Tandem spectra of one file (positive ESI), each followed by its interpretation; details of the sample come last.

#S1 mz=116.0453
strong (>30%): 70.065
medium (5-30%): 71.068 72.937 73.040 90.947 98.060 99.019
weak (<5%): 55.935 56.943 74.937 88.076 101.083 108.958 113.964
Likely formula C3H5N3O2 ([M+H]+, ion C3H6N3O2+). Much of the strong signal is not assigned to this ion. Observed at 104 s.

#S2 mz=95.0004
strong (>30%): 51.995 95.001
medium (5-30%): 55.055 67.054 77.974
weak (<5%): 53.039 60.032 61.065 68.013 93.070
[M+H]+ of CH3ClN2O; a weak lead is chlorourea, NC(=O)NCl or something close to it. Class: Carboxylic acids and derivatives. Observed at 98 s.
Peaks: 95.001 CH4ClN2O+ precursor; 77.974 CHClNO+
Structure candidates for CH3ClN2O [M+H]+, most likely first: chlorourea, NC(=O)NCl (0.45); other (0.55)

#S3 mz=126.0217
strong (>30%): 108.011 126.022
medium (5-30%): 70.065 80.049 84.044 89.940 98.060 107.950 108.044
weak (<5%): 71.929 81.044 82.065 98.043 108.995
[M+H]+ of C2H7NO3S, probably Taurine, NCCS(=O)(=O)O. Observed at 106 s.

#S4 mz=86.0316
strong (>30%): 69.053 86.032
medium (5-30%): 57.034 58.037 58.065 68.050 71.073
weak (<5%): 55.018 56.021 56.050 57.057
Composition C4H5O2+; not identified further. What was isolated is the M+1 isotope of that ion. Observed at 98 s.

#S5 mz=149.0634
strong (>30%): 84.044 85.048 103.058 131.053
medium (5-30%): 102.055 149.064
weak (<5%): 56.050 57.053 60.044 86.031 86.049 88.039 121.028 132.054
Composition C5H10NO4+; not identified further. What was isolated is the M+1 isotope of that ion. Observed at 96 s.

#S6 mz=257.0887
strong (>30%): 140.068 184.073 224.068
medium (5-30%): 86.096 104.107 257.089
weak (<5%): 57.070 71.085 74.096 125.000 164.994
Best ion formula, uncertain: C7H18N2O6P+. This ion alone may not settle the call. Observed at 101 s.

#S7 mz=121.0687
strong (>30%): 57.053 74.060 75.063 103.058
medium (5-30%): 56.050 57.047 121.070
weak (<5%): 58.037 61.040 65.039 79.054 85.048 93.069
Composition C4H10NO3+; not identified further. What was isolated is the M+1 isotope of that ion. Observed at 96 s.

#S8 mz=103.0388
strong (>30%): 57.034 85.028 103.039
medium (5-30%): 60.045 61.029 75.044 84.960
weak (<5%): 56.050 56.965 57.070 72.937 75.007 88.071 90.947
Likely formula C4H6O3 ([M+H]+, ion C4H7O3+). Observed at 101 s.
Peaks: 103.039 C4H7O3+ precursor; 85.028 C4H5O2+; 75.044 C3H7O2+; 61.029 C2H5O2+; 57.034 C3H5O+

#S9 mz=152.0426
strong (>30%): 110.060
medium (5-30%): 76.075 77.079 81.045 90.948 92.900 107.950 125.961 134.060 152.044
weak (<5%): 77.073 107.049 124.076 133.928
Fragments with one fitting formula: 81.045 C4H5N2+. Observed at 104 s.

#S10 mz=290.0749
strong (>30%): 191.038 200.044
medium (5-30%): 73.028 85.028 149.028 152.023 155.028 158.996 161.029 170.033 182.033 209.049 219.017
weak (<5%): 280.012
Fragments with one fitting formula: 85.028 C4H5O2+, 73.028 C3H5O2+. Observed at 100 s.

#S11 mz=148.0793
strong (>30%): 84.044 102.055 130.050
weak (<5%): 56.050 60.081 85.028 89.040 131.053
[M+H]+ of C5H10N2O3, probably Glutamine, NC(=O)CCC(N)C(=O)O. Class: Carboxylic acids and derivatives. What was isolated is the M+1 isotope of that ion. Observed at 96 s.

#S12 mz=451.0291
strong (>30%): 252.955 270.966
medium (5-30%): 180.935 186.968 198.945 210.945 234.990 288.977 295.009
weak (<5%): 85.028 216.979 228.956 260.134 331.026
Reads as inorganic or metal-containing ion. Observed at 102 s.

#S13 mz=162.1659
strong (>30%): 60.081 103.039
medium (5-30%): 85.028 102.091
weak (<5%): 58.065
Not annotated. Observed at 103 s.

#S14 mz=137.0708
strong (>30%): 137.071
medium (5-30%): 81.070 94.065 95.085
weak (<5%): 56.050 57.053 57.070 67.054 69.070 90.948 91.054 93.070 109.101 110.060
Composition C7H9N2O+; not identified further. Observed at 102 s.
Peaks: 137.071 C7H9N2O+ precursor; 110.060 C6H8NO+; 94.065 C6H8N+; 81.070 C6H9+; 69.070 C5H9+; 67.054 C5H7+

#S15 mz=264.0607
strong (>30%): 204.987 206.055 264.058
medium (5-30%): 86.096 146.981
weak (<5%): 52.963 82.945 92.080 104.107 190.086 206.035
Best ion formula, uncertain: C7H16NNaO6P+. This ion alone may not settle the call. Observed at 99 s.
Peaks: 264.058 C7H16NNaO6P+ precursor; 206.055 C5H14NNaO4P+; 204.987 C4H7NaO6P+; 146.981 C2H5NaO4P+; 86.096 C5H12N+

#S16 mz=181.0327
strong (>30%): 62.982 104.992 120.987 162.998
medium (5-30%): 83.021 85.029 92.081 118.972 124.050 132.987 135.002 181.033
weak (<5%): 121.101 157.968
Best ion formula, uncertain: C4H6N4NaO3+. This ion alone may not settle the call. Observed at 103 s.

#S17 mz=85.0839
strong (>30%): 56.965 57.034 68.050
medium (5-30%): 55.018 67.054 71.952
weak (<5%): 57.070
Best ion formula, uncertain: C5H10N+. What was isolated is the M+1 isotope of that ion. Observed at 104 s.

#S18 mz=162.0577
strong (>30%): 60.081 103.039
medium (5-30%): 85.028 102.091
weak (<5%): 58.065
Best ion formula, uncertain: C6H12NO2S+. This ion alone may not settle the call. Observed at 102 s.
Peaks: 102.091 C5H12NO+; 85.028 C4H5O2+; 60.081 C3H10N+

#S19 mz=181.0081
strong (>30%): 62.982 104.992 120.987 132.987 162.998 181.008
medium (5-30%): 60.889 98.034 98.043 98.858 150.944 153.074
Losses from the precursor: H2O to 162.998, C2H4O2 to 120.987. Observed at 106 s.

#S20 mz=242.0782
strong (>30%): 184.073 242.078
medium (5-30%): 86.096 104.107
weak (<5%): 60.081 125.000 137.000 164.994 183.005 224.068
Best ion formula, uncertain: C7H17NO6P+. Observed at 101 s.
Peaks: 242.078 C7H17NO6P+ precursor; 184.073 C5H15NO4P+; 183.005 C4H8O6P+; 164.994 C4H6O5P+; 104.107 C5H14NO+; 86.096 C5H12N+; 60.081 C3H10N+
Structure candidates for C7H17NO6P [M+H]+, most likely first: C[N+](C)(C)CCOP(=O)(O)OCC(=O)O (0.38); other (0.62)

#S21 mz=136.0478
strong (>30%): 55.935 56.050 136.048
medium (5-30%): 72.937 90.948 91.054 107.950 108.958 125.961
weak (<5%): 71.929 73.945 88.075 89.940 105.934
Reads as inorganic or metal-containing ion. This scan alone may not settle the call. Observed at 106 s.

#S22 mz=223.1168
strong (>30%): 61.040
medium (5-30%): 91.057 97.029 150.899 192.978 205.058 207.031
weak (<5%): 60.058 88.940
Reads as siloxane background ion. This scan alone may not settle the call. Observed at 97 s.

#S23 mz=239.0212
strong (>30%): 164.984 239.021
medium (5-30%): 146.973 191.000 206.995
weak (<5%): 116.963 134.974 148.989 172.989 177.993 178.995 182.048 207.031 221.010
Likely iron adduct ion: FeC6H15O6+. Observed at 106 s.

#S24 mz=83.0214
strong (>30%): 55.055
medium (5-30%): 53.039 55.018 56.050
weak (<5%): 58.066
Best ion formula, uncertain: CH4N2NaO+. Observed at 100 s.

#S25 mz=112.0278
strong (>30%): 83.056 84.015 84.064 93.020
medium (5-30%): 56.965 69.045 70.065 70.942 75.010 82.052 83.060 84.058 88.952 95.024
Fragments with one fitting formula: 95.024 C4H3N2O+. Observed at 106 s.

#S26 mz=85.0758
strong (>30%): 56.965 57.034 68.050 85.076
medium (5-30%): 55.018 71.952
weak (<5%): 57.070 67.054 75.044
Best ion formula, uncertain: C4H9N2+. Observed at 104 s.

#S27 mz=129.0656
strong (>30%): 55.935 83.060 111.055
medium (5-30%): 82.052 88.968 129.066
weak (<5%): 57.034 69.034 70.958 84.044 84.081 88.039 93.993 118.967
Likely formula C5H8N2O2 ([M+H]+, ion C5H9N2O2+). Observed at 105 s.
Peaks: 129.066 C5H9N2O2+ precursor; 111.055 C5H7N2O+; 84.044 C4H6NO+; 83.060 C4H7N2+
Structure candidates for C5H8N2O2 [M+H]+, most likely first: 2-(1H-imidazol-5-yl)ethane-1,1-diol, OC(O)Cc1cnc[nH]1 (0.50); other (0.50)

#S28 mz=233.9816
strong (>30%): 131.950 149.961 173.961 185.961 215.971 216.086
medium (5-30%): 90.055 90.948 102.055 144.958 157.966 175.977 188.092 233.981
Reads as inorganic or metal-containing ion. Observed at 103 s.

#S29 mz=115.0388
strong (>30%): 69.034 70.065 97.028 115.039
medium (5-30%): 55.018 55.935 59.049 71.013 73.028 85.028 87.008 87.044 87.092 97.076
Losses from the precursor: H2O to 97.028, CO to 87.044, C2H4 to 87.008, CH2O2 to 69.034. Fragments with one fitting formula: 97.028 C5H5O2+, 87.044 C4H7O2+, 87.008 C3H3O3+, 85.028 C4H5O2+, 73.028 C3H5O2+, 71.013 C3H3O2+, 69.034 C4H5O+, 59.049 C3H7O+, 55.018 C3H3O+. Observed at 99 s.

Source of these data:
Organism: Homo sapiens
Material: serum
Method: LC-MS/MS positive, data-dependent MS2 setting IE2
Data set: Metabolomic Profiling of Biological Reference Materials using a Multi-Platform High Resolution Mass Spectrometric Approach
Tags: Metabolomics, Biofluid
